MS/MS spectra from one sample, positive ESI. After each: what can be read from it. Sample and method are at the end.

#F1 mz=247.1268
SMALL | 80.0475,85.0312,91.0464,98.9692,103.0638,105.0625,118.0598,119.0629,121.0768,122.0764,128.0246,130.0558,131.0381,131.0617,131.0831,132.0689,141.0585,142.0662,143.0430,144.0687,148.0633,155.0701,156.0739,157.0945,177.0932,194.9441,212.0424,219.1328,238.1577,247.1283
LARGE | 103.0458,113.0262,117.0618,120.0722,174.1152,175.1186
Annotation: Formula candidates: C14H19N2S+ 0.49. RT = 3.6 min

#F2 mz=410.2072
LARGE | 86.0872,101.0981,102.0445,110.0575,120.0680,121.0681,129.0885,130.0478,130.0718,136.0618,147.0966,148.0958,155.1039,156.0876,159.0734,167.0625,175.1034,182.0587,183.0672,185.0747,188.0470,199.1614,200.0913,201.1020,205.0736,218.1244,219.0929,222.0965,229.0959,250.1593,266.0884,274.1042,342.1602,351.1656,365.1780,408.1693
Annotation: Ion formula probably C23H28N3O4+. RT = 3.7 min

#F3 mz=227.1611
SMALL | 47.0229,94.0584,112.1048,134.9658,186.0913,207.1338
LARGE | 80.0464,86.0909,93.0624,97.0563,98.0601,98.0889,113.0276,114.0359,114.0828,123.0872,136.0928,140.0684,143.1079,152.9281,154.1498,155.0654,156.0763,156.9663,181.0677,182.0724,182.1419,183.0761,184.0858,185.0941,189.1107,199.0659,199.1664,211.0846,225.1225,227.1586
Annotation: Possibly a dimer of the ion at 114.0828. Precursor loses CO to 199.1664. Fragments with one fitting formula: 156.0763 C6H10N3O2+. RT = 3.8 min

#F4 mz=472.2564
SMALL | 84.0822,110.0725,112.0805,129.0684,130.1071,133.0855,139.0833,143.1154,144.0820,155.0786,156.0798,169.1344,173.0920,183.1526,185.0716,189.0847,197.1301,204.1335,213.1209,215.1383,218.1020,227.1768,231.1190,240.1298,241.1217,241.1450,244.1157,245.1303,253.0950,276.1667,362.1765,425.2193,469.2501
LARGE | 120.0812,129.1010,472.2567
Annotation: Fragments with one fitting formula: 169.1344 C9H17N2O+, 156.0798 C11H10N+, 120.0812 C8H10N+. RT = 3.9 min

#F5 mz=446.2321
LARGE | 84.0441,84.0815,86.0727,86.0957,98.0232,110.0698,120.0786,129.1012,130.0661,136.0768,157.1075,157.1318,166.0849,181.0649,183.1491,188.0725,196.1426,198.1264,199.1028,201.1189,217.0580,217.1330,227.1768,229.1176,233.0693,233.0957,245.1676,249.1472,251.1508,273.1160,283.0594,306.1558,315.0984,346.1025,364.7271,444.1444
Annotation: Fragments with one fitting formula: 157.1075 C6H13N4O+, 98.0232 C4H4NO2+, 86.0957 C5H12N+, 84.0815 C5H10N+, 84.0441 C4H6NO+. RT = 3.9 min

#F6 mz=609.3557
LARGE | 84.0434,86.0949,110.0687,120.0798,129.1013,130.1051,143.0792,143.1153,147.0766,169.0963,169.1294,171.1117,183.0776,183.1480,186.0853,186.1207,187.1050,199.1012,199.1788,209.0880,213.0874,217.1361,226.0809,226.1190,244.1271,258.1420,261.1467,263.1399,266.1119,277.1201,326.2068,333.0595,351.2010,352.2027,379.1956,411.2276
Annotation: Fragments with one fitting formula: 120.0798 C8H10N+, 84.0434 C4H6NO+. RT = 4.0 min

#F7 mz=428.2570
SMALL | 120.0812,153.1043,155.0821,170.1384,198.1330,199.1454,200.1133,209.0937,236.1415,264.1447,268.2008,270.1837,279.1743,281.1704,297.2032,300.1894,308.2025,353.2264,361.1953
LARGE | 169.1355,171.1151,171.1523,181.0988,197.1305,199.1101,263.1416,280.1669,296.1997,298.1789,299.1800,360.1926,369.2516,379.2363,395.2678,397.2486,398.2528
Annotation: Precursor loses C5H8 to 360.1926. Fragments with one fitting formula: 120.0812 C8H10N+. Formula candidates: C22H39NO5P+ 0.41. RT = 4.0 min

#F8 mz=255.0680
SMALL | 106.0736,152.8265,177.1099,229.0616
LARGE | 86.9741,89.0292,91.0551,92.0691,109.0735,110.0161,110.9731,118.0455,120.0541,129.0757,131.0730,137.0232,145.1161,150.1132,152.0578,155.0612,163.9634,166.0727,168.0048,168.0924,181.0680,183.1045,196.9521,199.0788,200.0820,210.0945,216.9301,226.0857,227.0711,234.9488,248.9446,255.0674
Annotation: Precursor loses C2H2O3 to 181.0680. Fragments with one fitting formula: 91.0551 C7H7+. RT = 4.0 min

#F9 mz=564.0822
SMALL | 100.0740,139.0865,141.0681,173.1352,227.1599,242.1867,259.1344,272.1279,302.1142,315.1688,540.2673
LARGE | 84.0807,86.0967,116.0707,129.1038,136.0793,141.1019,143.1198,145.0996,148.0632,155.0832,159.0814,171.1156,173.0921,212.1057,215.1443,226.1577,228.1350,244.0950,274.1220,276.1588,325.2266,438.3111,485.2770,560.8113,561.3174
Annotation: Fragments with one fitting formula: 116.0707 C5H10NO2+, 86.0967 C5H12N+, 84.0807 C5H10N+. RT = 4.0 min

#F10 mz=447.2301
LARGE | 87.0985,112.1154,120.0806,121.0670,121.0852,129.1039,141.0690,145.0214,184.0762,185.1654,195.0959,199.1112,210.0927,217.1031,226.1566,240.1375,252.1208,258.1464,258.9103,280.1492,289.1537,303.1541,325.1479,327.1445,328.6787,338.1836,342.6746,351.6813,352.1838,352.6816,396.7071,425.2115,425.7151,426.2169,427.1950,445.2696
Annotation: Fragments with one fitting formula: 141.0690 C11H9+, 120.0806 C8H10N+. RT = 4.0 min

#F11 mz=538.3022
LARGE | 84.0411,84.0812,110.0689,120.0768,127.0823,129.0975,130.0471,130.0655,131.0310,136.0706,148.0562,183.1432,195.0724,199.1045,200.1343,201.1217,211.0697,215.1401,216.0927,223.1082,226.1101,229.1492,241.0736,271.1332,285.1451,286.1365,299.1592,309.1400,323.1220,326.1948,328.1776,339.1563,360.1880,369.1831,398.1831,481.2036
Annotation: Fragments with one fitting formula: 130.0655 C9H8N+, 84.0812 C5H10N+. RT = 4.1 min

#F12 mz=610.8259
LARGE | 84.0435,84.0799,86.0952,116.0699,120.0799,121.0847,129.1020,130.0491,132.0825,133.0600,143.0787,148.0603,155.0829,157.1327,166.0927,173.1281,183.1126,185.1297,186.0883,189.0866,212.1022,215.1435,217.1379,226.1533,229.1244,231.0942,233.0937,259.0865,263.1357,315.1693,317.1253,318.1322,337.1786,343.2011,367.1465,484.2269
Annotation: Fragments with one fitting formula: 130.0491 C5H8NO3+, 120.0799 C8H10N+, 116.0699 C5H10NO2+, 84.0799 C5H10N+, 84.0435 C4H6NO+. RT = 4.1 min

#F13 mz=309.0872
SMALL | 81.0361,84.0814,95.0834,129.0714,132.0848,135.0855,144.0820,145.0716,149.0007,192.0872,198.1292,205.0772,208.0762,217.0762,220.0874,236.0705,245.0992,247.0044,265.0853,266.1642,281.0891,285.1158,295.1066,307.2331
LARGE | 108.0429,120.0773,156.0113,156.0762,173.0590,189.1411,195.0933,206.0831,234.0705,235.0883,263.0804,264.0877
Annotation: Ion formula probably C17H13N2O4+. RT = 4.1 min.
Structure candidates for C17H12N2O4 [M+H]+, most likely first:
  Flazin, O=C(O)c1cc2c([nH]c3ccccc32)c(-c2ccc(CO)o2)n1 (0.47)
  Chaetominedione, O=c1[nH]c(O)c2cc3ccccc3nc2c1-c1ccc(CO)o1 (0.08)
  something else (0.45)
Assigned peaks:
  264.0877 C16H12N2O2+•
  263.0804 C16H11N2O2+
  236.0705 C15H10NO2+
  217.0762 C15H9N2+
  208.0762 C14H10NO+
  206.0831 C14H10N2+•
  173.0590 C11H9O2+

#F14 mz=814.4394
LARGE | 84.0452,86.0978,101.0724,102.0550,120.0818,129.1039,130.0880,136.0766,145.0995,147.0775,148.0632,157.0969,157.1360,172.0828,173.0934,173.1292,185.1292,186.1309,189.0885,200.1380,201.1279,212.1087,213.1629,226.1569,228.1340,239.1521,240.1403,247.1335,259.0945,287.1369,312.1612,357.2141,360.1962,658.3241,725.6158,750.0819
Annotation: Fragments with one fitting formula: 102.0550 C4H8NO2+, 84.0452 C4H6NO+. RT = 4.2 min

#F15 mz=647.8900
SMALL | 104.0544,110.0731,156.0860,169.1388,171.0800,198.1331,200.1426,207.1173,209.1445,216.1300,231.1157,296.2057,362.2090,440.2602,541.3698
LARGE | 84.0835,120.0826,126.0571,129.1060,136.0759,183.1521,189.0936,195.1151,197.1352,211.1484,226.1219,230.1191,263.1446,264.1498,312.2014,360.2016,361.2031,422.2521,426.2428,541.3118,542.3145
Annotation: Fragments with one fitting formula: 136.0759 C8H10NO+. RT = 4.2 min

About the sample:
The study covers: Staphylococcus aureus, Staphylococcus haemolyticus, Acinetobacter pittii, Pantoea conspicua
Mass spectrometer: maXis
Extract: 50% methanol
Method: C18 reversed phase, positive mode, maXis Impact
Material: bacterial isolate extract
Project: Metabolome vs Metagenome Project
Keywords: Bacteria, ISS
